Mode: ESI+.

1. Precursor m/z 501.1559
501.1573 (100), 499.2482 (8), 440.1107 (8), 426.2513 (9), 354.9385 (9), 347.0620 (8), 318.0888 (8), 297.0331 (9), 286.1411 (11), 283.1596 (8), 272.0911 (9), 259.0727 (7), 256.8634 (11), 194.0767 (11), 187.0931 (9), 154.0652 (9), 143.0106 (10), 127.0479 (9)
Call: Ion formula probably C20H30NaO13+. Another ion of the same compound would help confirm this. It comes off at 3.2 min.

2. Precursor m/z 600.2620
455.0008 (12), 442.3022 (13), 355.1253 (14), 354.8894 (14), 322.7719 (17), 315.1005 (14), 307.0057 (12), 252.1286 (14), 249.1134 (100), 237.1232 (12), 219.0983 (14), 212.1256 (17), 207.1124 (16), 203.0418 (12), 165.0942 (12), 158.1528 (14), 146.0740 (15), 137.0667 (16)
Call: Composition C28H42NO13+; not identified further. A better scan would help confirm this. It comes off at 3.5 min.

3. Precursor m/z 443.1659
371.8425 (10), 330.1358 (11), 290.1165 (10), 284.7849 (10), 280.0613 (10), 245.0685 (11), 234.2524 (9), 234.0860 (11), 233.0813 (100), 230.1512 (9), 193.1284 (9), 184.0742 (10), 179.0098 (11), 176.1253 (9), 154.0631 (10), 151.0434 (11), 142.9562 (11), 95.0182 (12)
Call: Ion formula probably C22H28NaO8+. A better scan would help confirm this. It comes off at 4.1 min.
Peak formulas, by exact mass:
154.0631: C8H10O3+•
233.0813: C13H13O4+
290.1165: C16H18O5+•

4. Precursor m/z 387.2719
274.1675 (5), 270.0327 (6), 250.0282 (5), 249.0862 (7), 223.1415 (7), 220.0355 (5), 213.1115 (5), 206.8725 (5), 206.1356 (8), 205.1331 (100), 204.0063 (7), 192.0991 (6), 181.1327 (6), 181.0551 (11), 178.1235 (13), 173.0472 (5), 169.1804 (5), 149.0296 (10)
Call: Ion formula probably C20H36N4NaO2+. A better scan would help confirm this. It comes off at 4.1 min.
Peak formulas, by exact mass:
178.1235: C11H16NO+
181.1327: C10H17N2O+
192.0991: C9H15NNaO2+
205.1331: C12H17N2O+
213.1115: C10H14N4Na+
223.1415: C10H20N2NaO2+

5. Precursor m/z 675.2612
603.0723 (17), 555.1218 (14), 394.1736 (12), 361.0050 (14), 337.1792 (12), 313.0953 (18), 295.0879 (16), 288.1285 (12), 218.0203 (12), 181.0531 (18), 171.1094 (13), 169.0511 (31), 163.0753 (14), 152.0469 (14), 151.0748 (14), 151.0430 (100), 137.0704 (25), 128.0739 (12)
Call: Ion formula probably C34H43O14+. A better scan would help confirm this. Much of the strong signal is not assigned to this ion. It comes off at 4.4 min.

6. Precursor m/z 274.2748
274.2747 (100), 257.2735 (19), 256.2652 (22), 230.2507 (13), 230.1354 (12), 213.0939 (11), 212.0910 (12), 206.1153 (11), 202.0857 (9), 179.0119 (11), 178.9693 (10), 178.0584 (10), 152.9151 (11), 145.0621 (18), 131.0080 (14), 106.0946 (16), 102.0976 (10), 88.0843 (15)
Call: Composition C16H36NO2+; not identified further. A better scan would help confirm this. Much of the strong signal is not assigned to this ion. It comes off at 5.6 min.

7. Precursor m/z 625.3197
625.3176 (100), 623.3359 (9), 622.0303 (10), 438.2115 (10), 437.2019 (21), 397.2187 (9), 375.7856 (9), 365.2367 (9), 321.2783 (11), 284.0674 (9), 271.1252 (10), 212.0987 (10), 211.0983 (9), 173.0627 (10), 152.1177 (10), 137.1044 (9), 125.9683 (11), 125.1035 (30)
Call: Ion formula probably C30H50NaO12+. Another ion of the same compound would help confirm this. It comes off at 6.2 min.

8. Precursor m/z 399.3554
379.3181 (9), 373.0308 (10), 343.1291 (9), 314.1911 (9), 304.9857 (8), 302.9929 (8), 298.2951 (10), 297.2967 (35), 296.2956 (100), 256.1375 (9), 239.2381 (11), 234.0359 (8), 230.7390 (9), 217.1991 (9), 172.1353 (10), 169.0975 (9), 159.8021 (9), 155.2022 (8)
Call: C23H47N2O3+; most likely C23H46N2O3 as [M+H]+. No structure assigned. A better scan would help confirm this. It comes off at 6.8 min.
Possible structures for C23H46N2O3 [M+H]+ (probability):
41% pendecamaine, CCCCCCCCCCCCCCCC(=O)NCCC[N+](C)(C)CC(=O)[O-]
59% something else
Peak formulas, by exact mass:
169.0975: C8H13N2O2+
239.2381: C16H31O+
296.2956: C19H38NO+

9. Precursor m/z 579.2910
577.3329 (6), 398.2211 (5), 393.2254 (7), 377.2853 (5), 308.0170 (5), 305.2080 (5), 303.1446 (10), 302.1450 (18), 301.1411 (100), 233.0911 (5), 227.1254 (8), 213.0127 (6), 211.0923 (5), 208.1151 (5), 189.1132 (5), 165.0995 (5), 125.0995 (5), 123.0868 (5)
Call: Ion formula probably C32H44NaO8+. A better scan would help confirm this. It comes off at 7.5 min.
Peak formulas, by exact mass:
189.1132: C9H17O4+
227.1254: C10H20NaO4+
301.1411: C16H22NaO4+
305.2080: C17H30NaO3+
377.2853: C27H37O+

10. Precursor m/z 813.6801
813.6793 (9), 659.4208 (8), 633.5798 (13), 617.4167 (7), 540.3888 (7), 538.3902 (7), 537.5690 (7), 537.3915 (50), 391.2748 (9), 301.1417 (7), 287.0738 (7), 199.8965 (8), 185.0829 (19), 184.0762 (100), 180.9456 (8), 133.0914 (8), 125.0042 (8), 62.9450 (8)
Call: C47H94N2O6P+; most likely C47H93N2O6P as [M+H]+. No structure assigned. It comes off at 7.5 min.
Peak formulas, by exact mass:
184.0762: C12H10NO+
537.5690: C35H73N2O+
813.6793: precursor

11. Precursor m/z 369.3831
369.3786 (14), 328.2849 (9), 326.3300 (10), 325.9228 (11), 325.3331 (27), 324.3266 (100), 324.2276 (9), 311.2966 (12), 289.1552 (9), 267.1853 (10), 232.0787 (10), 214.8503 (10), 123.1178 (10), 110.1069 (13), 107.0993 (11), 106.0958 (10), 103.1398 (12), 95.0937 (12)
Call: C23H49N2O+; most likely C23H48N2O as [M+H]+. No structure assigned. It comes off at 7.9 min.
Possible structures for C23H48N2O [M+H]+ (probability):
31% Stearamidopropyl dimethylamine, CCCCCCCCCCCCCCCCCC(=O)NCCCN(C)C
12% N-[3-(dimethylamino)propyl]-16-methylheptadecanamide, CC(C)CCCCCCCCCCCCCCC(=O)NCCCN(C)C
4% N-[1-(dimethylamino)propan-2-yl]octadecanamide, CCCCCCCCCCCCCCCCCC(=O)NC(C)CN(C)C
53% something else
Peak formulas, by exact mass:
123.1178: C9H15+
324.3266: C21H42NO+ loss of C2H7N

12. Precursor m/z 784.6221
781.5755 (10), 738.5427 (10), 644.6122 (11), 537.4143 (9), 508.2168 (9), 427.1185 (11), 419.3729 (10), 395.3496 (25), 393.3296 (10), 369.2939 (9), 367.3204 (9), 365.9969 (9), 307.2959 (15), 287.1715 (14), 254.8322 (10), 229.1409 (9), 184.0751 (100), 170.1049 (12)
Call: Ion formula probably C45H87NO7P+. It comes off at 8.2 min.
Peak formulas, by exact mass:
184.0751: C12H10NO+
367.3204: C23H43O3+
395.3496: C25H47O3+
644.6122: C39H83NO3P+

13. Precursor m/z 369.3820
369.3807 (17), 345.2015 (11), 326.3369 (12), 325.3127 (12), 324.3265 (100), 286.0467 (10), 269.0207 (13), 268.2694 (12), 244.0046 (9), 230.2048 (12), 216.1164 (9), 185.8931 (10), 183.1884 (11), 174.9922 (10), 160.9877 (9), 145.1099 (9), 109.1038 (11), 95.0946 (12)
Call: Ion formula probably C23H49N2O+. A better scan would help confirm this. It comes off at 8.4 min.

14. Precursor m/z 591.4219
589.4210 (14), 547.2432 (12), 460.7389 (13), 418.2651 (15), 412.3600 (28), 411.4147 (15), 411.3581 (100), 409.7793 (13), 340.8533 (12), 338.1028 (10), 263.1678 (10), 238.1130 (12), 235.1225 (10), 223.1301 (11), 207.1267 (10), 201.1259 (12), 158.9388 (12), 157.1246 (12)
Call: Ion formula probably C35H59O7+. A better scan would help confirm this. Much of the strong signal is not assigned to this ion. It comes off at 8.5 min.

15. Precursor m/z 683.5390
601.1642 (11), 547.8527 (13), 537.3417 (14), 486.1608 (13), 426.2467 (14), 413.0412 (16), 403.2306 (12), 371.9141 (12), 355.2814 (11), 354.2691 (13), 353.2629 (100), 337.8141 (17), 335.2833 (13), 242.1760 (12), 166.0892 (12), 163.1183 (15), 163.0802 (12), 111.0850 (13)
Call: Ion formula probably C38H76NaO8+. A better scan would help confirm this. Much of the strong signal is not assigned to this ion. It comes off at 8.5 min.

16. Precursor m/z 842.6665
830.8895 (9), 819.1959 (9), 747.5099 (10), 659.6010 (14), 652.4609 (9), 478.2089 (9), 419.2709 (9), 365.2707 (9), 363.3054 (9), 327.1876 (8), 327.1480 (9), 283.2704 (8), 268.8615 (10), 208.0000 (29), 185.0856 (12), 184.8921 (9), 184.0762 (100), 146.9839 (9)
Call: A weak lead: PC 40:2, C48H92NO8P, [M+H]+. A better scan would help confirm this. It comes off at 8.6 min.
Peak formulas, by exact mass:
146.9839: C4H4O4P+
184.0762: C12H10NO+
208.0000: C5H7NO6P+
363.3054: C27H39+

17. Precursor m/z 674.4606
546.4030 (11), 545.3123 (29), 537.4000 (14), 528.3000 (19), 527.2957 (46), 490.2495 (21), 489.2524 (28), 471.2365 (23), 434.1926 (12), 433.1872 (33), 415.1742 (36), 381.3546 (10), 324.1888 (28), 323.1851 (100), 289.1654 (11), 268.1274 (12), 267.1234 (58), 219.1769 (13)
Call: [M+NH4]+ of C39H60O8; best candidate, uncertain: CC(C)(C)c1cc(CCC(=O)OCC(CO)(CO)COC(=O)CCc2cc(C(C)(C)C)c(O)c(C(C)(C)C)c2)cc(C(C)(C)C)c1O. Class: Benzene and substituted derivatives. A better scan would help confirm this. It comes off at 8.6 min.
Possible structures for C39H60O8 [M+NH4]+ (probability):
68% CC(C)(C)c1cc(CCC(=O)OCC(CO)(CO)COC(=O)CCc2cc(C(C)(C)C)c(O)c(C(C)(C)C)c2)cc(C(C)(C)C)c1O
32% something else
Peak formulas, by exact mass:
267.1234: C14H19O5+
289.1654: C14H25O6+
323.1851: C18H27O5+
433.1872: C23H29O8+
537.4000: C31H55NO6+•
545.3123: C31H45O8+
546.4030: C29H56NO8+

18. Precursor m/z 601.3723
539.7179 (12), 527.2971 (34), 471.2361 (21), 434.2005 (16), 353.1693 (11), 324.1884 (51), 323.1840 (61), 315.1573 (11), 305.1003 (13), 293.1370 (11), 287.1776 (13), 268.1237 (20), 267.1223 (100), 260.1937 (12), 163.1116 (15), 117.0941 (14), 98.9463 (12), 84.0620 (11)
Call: C35H53O8+; most likely C35H52O8 as [M+H]+. No structure assigned. A better scan would help confirm this. It comes off at 8.6 min.
Peak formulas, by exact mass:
163.1116: C11H15O+
267.1223: C14H19O5+
287.1776: C22H23+
293.1370: C16H21O5+
305.1003: C16H17O6+
315.1573: C19H23O4+
323.1840: C18H27O5+
324.1884: C25H24+•
471.2361: C27H35O7+
527.2971: C31H43O7+ loss of C4H10O

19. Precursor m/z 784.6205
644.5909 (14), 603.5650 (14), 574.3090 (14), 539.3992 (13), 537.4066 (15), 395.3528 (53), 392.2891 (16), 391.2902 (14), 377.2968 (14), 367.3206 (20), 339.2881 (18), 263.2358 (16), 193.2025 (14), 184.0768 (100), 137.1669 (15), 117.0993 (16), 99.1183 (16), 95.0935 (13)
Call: A weak lead: PC 37:1, C45H88NO8P, [M+H-H2O]+. It comes off at 8.8 min.

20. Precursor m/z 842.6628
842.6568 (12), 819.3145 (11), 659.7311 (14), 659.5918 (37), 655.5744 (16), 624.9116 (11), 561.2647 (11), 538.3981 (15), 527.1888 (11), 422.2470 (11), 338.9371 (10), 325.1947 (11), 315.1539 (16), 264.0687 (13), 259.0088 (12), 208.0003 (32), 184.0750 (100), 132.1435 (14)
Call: C48H93NO8P+; most likely C48H92NO8P as [M+H]+. No structure assigned. It comes off at 9.0 min.
Peak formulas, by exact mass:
184.0750: C12H10NO+
208.0003: C5H7NO6P+
842.6568: precursor

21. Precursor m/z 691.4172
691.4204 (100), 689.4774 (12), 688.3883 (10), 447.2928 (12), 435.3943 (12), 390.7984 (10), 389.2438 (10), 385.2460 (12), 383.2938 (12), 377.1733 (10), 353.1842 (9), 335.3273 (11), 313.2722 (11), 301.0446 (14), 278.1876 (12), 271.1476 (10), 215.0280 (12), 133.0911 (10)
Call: Composition C40H60NaO8+; not identified further. Another ion of the same compound would help confirm this. It comes off at 9.4 min.

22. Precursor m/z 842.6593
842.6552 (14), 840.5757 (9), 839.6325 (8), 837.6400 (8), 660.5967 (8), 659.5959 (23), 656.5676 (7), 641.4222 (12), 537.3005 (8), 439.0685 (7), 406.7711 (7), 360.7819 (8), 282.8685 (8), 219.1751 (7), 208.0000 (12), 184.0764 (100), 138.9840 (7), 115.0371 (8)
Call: C48H93NO8P+; most likely C48H92NO8P as [M+H]+. No structure assigned. It comes off at 9.6 min.
Peak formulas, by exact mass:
184.0764: C12H10NO+
208.0000: C5H7NO6P+
219.1751: C15H23O+
659.5959: C43H79O4+
842.6552: precursor

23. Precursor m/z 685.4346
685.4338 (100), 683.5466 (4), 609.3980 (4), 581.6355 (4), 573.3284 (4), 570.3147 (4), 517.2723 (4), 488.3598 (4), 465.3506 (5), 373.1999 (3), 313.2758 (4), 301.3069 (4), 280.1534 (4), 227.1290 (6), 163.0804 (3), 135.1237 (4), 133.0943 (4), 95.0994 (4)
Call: Composition C42H63NaO4P+; not identified further. Another ion of the same compound would help confirm this. It comes off at 9.7 min.

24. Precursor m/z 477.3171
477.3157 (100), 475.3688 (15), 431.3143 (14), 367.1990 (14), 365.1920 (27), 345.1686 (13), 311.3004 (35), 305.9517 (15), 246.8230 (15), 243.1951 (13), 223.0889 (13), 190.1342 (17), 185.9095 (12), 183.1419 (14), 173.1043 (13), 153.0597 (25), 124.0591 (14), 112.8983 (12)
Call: Neutral losses: CH2O2 to 431.3143. It comes off at 9.7 min.

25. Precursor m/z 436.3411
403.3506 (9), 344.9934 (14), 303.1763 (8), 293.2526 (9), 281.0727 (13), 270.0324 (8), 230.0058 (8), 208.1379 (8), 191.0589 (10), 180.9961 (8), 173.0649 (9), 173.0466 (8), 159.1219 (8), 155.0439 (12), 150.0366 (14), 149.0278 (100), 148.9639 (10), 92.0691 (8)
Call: Ion formula probably C26H46NO4+. Much of the strong signal is not assigned to this ion. It comes off at 9.9 min.

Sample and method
Sample origin: Mus musculus
Mass spectrometer: maXis
Preparation in this study: Tissue and swab extracts in ethanol-water (9:1) or methanol-water (1:1) with sulfa drug internal standards; reverse phase C18 LC-MS, ESI positive, maXis impact HD QTOF.
Run details: sex: female; method: extraction ethanol-water (9:1); C18 positive ESI; extract: ethanol-water (9:1); health: healthy; genotype: germ free
Title: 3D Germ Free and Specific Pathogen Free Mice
